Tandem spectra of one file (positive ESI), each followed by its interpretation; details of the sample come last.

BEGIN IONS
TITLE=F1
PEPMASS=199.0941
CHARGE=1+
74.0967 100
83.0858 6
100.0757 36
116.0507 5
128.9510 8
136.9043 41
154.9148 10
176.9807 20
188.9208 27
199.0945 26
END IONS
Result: No confident formula. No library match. Elutes at 2.2 min.

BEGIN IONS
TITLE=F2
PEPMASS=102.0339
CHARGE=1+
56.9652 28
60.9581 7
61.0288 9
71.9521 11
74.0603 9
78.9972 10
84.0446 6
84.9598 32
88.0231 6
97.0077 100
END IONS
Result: No confident formula. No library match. Elutes at 2.4 min.

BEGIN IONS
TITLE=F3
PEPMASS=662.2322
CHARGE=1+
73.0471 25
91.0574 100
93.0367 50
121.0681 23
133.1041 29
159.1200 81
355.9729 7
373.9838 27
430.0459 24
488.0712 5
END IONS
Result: Candidate ion formulas, none certain: C25H44NO17S+ (76% of fragment height). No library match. Elutes at 7.9 min.

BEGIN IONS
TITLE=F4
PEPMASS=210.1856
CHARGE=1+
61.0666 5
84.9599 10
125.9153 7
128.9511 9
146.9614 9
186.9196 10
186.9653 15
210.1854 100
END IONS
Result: Best ion formula, uncertain: C13H24NO+. Another ion of the same compound would help confirm this. Elutes at 4.5 min.

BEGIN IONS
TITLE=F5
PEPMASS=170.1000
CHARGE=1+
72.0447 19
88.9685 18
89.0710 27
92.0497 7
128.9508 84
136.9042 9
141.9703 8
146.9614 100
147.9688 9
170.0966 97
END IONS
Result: No confident formula. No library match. Elutes at 0.7 min.

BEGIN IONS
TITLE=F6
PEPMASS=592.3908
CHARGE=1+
60.0645 7
61.9867 6
87.0441 8 C4H7O2+
89.0597 100 C4H9O2+
133.0862 68 C6H13O3+
177.1120 11 C8H17O4+
347.3256 9
564.8962 12
END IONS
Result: Likely formula C26H54O13 ([M+NH4]+, ion C26H58NO13+). Class: Organooxygen compounds. Elutes at 3.3 min.
Possible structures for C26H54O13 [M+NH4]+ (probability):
  CCOCCOCCOCCOCCOCCOCCOCCOCCOCCOCCOCCOCCO, p=30%
  OCCOCCOCCOCCOCCOCCCCOCCOCCOCCOCCOCCOCCO, p=5%
  none of these, p=65%

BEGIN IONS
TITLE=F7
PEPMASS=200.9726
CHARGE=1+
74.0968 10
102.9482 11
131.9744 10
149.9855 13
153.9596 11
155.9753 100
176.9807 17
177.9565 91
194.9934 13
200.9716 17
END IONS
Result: Reads as inorganic or metal-containing ion. Elutes at 1.2 min.

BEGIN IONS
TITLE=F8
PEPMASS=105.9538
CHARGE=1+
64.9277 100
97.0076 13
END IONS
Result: Reads as inorganic or metal-containing ion. Elutes at 5.8 min.

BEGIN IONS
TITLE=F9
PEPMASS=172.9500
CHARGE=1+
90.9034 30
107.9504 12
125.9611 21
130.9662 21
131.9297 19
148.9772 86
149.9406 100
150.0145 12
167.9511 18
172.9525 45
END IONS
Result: Reads as inorganic or metal-containing ion. Elutes at 0.7 min.

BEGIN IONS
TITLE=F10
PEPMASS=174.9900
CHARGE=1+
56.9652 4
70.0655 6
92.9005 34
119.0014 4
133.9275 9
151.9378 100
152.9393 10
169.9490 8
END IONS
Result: Reads as inorganic or metal-containing ion. Elutes at 0.3 min.

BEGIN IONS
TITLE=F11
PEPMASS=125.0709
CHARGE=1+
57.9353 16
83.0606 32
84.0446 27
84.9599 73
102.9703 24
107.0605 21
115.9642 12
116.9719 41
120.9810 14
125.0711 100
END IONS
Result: Best ion formula, uncertain: C6H9N2O+. Elutes at 8.2 min.

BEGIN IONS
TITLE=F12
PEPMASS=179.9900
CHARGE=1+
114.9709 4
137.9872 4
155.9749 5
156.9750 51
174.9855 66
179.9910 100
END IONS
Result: Reads as inorganic or metal-containing ion. Elutes at 0.2 min.

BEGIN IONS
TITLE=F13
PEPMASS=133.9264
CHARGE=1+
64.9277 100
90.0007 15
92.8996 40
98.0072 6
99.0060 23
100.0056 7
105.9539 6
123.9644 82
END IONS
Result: Reads as inorganic or metal-containing ion. Elutes at 7.9 min.

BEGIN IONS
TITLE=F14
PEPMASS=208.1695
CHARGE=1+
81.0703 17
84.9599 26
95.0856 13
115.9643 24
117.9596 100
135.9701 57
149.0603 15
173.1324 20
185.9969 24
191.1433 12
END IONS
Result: The ion is C13H22NO+. Another ion of the same compound would help confirm this. Some main peaks are unassigned, so the spectrum may be mixed. Elutes at 8.2 min.

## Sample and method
Instrument: Q Exactive
Run details: material: cholic acid conjugated with Ser; method: C18 reverse phase, positive ESI, Q Exactive; run type: standard
Study: ONR Primary Bile acids
Keywords: GNPS, Metabolomics, Bile acids
